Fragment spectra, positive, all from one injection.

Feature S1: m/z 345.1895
peakList = [(79.0546, 0.96), (80.9487, 3.92), (81.0707, 1.07), (84.0371, 0.86), (93.0706, 0.84), (99.0446, 0.82), (102.0923, 0.98), (119.0859, 1.30), (123.0812, 1.26), (133.0674, 0.95), (133.1470, 0.93), (137.0600, 13.13, "C8H9O2+"), (151.0766, 1.28), (179.1097, 1.01), (248.7561, 0.88), (273.1397, 2.49), (273.1670, 52.49, "C12H26NaO5+ loss of C3H4O2"), (274.1720, 8.84), (295.9103, 1.46), (299.0915, 6.84), (317.1045, 1.31), (329.1040, 2.49), (345.1887, 100.00, "precursor")]
Identity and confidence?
Ion C15H30NaO7+, likely [M+Na]+ of C15H30O7; structure open. Retention time: 2.9 min.
Structure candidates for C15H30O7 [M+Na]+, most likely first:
CCCCOCCOCCOCCOCCOCCC(=O)O (0.48)
CC(O)COC(C)COC(C)COC(C)COCCC(=O)O (0.08)
something else (0.44)

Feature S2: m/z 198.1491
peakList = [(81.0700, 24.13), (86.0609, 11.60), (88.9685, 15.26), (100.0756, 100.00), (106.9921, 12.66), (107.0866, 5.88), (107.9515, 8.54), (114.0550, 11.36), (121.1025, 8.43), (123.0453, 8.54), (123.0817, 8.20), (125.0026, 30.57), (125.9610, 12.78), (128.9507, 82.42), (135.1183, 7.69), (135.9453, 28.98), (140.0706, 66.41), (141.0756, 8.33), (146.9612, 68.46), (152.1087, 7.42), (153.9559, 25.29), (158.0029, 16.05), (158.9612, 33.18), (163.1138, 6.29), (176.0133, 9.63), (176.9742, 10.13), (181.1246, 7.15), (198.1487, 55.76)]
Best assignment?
Ion C11H20NO2+, likely [M+H]+ of C11H19NO2; structure open. Much of the strong signal is not assigned to this ion. Retention time: 2.9 min.

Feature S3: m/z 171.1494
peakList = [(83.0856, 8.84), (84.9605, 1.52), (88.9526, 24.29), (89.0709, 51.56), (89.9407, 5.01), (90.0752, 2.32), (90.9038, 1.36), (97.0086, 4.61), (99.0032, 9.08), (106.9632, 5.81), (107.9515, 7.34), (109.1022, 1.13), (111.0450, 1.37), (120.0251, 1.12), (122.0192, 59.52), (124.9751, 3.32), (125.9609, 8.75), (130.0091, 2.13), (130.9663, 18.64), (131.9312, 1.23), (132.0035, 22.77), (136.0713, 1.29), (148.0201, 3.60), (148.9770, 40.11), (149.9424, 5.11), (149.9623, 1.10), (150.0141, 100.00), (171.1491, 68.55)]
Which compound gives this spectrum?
Tentative composition C9H19N2O+. The call may need more than this one scan. Much of the strong signal is not assigned to this ion. Retention time: 2.9 min.

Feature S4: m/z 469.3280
peakList = [(80.9482, 1.51), (81.0705, 2.79), (84.0813, 3.26), (86.0608, 2.21), (89.0606, 1.57), (95.0858, 1.51), (102.0913, 100.00, "C5H12NO+"), (103.0958, 5.51), (123.1167, 17.55, "C9H15+"), (124.1211, 1.91), (128.1079, 1.84), (133.0866, 2.59), (140.0695, 2.56), (168.1392, 4.16, "C10H18NO+"), (184.1712, 3.21), (240.0344, 1.22), (286.1666, 3.05), (374.9089, 1.62), (385.8172, 1.59), (469.3273, 72.07, "precursor")]
What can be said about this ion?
Tentative composition C25H45N2O6+. Retention time: 2.9 min.

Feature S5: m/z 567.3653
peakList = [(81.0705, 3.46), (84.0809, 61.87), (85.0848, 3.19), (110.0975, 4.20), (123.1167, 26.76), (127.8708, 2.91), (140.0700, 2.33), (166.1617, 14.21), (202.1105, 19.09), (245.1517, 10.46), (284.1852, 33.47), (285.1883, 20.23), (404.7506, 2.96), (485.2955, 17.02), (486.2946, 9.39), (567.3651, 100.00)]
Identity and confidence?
Possibly a dimer of the ion at 284.1852. Small ions: 123.1167 C9H15+, 110.0975 C7H12N+, 84.0809 C5H10N+, 81.0705 C6H9+. No formula scored well. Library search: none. Retention time: 2.9 min.

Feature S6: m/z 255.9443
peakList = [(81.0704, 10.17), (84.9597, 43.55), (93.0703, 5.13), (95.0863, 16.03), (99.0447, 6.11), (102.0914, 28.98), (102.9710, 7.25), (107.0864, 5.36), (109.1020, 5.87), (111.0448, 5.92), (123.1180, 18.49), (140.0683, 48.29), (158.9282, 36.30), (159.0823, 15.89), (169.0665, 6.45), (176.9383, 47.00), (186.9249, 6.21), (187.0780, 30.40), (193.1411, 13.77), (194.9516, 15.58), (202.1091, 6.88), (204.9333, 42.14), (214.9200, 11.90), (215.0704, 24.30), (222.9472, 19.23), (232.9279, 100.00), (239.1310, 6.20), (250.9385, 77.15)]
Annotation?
Reads as inorganic or metal-containing ion. Retention time: 2.9 min.

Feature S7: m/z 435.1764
peakList = [(75.0443, 41.53, "C3H7O2+"), (89.0603, 6.06, "C4H9O2+"), (90.9771, 4.27), (91.8886, 3.37), (93.0547, 100.00, "C3H9O3+"), (95.0504, 3.47), (106.0659, 6.12, "C7H8N+"), (132.0444, 73.24, "C8H6NO+"), (133.0491, 5.67), (140.0695, 5.05, "C7H10NO2+"), (149.0236, 28.42, "C8H5O3+"), (150.0567, 16.14), (155.0716, 7.89, "C8H11O3+"), (167.0353, 4.52, "C8H7O4+"), (269.0956, 19.79), (281.0722, 3.82), (312.8538, 3.81), (343.1310, 6.04, "C18H19N2O5+ loss of C3H8O3"), (391.1015, 3.58), (417.1696, 7.89)]
Best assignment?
Ion C21H27N2O8+, likely [M+H]+ of C21H26N2O8; structure open. Class: Benzene and substituted derivatives. Retention time: 3.0 min.
Structure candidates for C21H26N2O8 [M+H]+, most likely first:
O=C(Nc1ccc(Cc2ccc(NC(=O)OCC(O)CO)cc2)cc1)OCC(O)CO (in silico) (0.20)
O=C(Nc1ccc(Cc2ccc(NC(=O)OC(CO)CO)cc2)cc1)OC(CO)CO (0.03)
something else (0.77)

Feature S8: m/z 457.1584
peakList = [(84.0814, 3.81, "C5H10N+"), (89.0605, 4.95, "C4H9O2+"), (102.0914, 85.94, "C5H12NO+"), (103.0400, 16.08, "C4H7O3+"), (103.0950, 7.60), (123.1184, 11.82), (128.1073, 3.78, "C7H14NO+"), (140.0698, 5.14, "C7H10NO2+"), (232.0731, 4.09, "C14H11NNaO+"), (234.0882, 3.42), (258.1352, 3.28), (425.4927, 3.74), (457.1592, 100.00, "precursor")]
Which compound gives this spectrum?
Ion C21H26N2NaO8+, likely [M+Na]+ of C21H26N2O8; structure open. Class: Benzene and substituted derivatives. Another ion of the same compound would help confirm this. Retention time: 3.0 min.

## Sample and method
Organism or sample type: Zea mays with Bacillus subtilis
Mass spectrometer: Q-Exactive
Preparation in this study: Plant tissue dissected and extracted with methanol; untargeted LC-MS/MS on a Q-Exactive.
Material: corn plant tissue
Extract: methanol
Treatment: Bacillus subtilis inoculation
Title: Corn-Bacillus Interaction V
